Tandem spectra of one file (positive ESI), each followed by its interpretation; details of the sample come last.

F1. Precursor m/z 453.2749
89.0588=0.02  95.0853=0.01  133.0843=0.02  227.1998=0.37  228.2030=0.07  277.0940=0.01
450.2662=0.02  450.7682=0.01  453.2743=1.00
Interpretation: Tentatively Repaglinide, CCOc1cc(CC(=O)NC(CC(C)C)c2ccccc2N2CCCCC2)ccc1C(=O)O (C27H36N2O4, [M+H]+). A better scan would help confirm this. Observed at 414 s.
Peak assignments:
227.1998 C14H27O2+
453.2743 C27H37N2O4+ (precursor)
Possible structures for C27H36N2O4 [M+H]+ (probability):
Repaglinide, CCOc1cc(CC(=O)NC(CC(C)C)c2ccccc2N2CCCCC2)ccc1C(=O)O: 56%
none of these: 44%

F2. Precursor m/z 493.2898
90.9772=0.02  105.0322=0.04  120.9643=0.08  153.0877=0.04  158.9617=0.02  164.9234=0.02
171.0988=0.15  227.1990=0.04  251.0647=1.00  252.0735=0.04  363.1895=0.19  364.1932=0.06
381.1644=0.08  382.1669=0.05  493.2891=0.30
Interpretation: Likely formula C22H47O8P ([M+Na]+, ion C22H47NaO8P+). Observed at 422 s.
Peak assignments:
171.0988 C7H16NaO3+
251.0647 C7H17NaO6P+
363.1895 C15H33NaO6P+ (C7H14O2 lost)
381.1644 C14H31NaO8P+ (C8H16 lost)
493.2891 C22H47NaO8P+ (precursor)

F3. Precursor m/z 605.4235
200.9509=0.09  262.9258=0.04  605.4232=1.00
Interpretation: Ion formula probably C30H62NaO10+. Another ion of the same compound would help confirm this. Observed at 437 s.

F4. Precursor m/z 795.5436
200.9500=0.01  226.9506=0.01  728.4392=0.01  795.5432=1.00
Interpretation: Ion formula probably C39H80NaO14+. Another ion of the same compound would help confirm this. Observed at 458 s.

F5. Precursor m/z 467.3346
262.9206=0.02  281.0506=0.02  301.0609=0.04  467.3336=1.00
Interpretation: Reads as siloxane background ion. A better scan would help confirm this. Observed at 459 s.

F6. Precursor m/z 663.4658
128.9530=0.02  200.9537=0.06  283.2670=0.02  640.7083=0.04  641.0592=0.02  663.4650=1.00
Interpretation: Ion formula probably C33H68NaO11+. Another ion of the same compound would help confirm this. Observed at 464 s.

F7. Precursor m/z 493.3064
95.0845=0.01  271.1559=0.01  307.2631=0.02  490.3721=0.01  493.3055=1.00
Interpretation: Ion formula probably C30H41N2O4+. Observed at 473 s.
Peak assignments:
95.0845 C7H11+
271.1559 C17H21NO2+•
307.2631 C20H35O2+ (C10H6N2O2 lost)
493.3055 C30H41N2O4+ (precursor)

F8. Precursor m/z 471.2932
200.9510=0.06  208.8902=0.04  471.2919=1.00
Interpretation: Ion formula probably C25H43O8+. A better scan would help confirm this. Observed at 474 s.

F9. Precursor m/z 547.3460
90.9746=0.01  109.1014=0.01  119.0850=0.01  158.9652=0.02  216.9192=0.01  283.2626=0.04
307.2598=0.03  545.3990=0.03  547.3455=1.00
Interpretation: Small ions: 119.0850 C9H11+, 109.1014 C8H13+. Observed at 484 s.

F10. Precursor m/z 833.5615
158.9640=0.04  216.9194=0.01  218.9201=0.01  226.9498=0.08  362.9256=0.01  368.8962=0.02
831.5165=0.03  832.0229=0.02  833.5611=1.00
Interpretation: Ion formula probably C42H82NaO14+. Another ion of the same compound would help confirm this. Observed at 499 s.

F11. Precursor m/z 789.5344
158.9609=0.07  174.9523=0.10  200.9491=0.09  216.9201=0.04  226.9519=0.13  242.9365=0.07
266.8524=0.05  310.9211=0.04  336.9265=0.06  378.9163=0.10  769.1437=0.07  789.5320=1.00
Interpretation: The ion is C40H78NaO13+. Another ion of the same compound would help confirm this. Observed at 504 s.

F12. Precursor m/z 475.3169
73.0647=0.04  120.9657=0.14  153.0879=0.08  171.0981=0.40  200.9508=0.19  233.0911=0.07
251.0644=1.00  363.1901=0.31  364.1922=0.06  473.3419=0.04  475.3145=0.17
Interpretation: Likely formula C23H49O6P ([M+Na]+, ion C23H49NaO6P+). Likely class: Organic phosphoric acids and derivatives. Observed at 512 s.
Peak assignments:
153.0879 C7H14NaO2+
171.0981 C7H16NaO3+
233.0911 C8H19NaO4P+
251.0644 C7H17NaO6P+
363.1901 C15H33NaO6P+ (C8H16 lost)
475.3145 C23H49NaO6P+ (precursor)

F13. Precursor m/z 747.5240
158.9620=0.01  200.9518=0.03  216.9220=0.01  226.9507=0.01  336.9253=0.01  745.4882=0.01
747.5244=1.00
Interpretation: Ion formula probably C38H76NaO12+. A better scan would help confirm this. Observed at 528 s.

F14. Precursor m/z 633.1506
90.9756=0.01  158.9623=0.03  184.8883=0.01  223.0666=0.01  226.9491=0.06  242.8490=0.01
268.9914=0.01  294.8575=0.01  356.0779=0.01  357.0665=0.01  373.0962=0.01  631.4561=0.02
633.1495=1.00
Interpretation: Ion formula probably C33H31Cl2N4O3S+. A better scan would help confirm this. Observed at 533 s.

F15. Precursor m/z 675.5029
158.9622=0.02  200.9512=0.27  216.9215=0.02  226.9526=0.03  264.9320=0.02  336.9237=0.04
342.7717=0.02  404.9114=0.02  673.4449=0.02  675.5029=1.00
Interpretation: Reads as inorganic or metal-containing ion. Observed at 541 s.

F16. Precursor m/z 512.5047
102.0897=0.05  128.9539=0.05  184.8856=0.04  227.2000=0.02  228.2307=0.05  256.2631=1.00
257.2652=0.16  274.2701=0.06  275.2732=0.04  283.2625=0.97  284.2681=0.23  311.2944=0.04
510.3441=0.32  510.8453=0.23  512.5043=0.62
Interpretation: The ion is C32H66NO3+. A better scan would help confirm this. Observed at 541 s.
Peak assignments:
256.2631 C16H34NO+
283.2625 C18H35O2+
512.5043 C32H66NO3+ (precursor)

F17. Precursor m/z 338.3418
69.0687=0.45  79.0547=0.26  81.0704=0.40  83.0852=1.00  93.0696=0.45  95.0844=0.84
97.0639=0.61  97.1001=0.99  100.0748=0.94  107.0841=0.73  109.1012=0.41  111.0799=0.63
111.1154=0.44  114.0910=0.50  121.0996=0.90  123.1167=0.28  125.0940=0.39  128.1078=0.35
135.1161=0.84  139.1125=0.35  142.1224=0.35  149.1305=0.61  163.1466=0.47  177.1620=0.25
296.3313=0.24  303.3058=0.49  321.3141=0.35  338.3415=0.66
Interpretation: A weak lead: FA 22:1 amide, C22H43NO, [M+H]+. A better scan would help confirm this. Observed at 549 s.
Peak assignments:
79.0547 C6H7+
81.0704 C6H9+
83.0852 C6H11+
93.0696 C7H9+
95.0844 C7H11+
97.0639 C6H9O+
97.1001 C7H13+
100.0748 C5H10NO+
109.1012 C8H13+
111.0799 C7H11O+
114.0910 C6H12NO+
123.1167 C9H15+
128.1078 C7H14NO+
135.1161 C10H15+
139.1125 C9H15O+ (C13H29N lost)
142.1224 C8H16NO+ (C14H28 lost)
296.3313 C20H42N+ (C2H2O lost)
321.3141 C22H41O+ (NH3 lost)
338.3415 C22H44NO+ (precursor)

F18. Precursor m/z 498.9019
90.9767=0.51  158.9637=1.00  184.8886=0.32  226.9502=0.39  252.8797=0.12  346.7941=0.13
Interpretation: Probably not a sample metabolite as such: salt cluster ion, C7H3O10F6Na6+. Observed at 550 s.

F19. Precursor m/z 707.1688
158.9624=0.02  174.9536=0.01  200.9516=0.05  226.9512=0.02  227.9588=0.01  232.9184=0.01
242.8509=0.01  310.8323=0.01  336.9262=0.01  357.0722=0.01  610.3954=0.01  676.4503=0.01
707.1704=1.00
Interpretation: Reads as siloxane background ion. A better scan would help confirm this. Observed at 561 s.

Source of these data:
Source given for the study: Marine Sediment
Acquired on: impact
Study design: Marine reef sediment samples were extracted with methanol and profiled by untargeted LC-MS/MS for a molecular networking survey. No experimental treatment groups are defined; samples are environmental sediments with solvent blanks and standard mixes.
This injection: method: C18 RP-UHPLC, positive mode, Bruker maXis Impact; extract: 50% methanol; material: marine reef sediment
Title: SEED Sediment Samples Dec 2018
MassIVE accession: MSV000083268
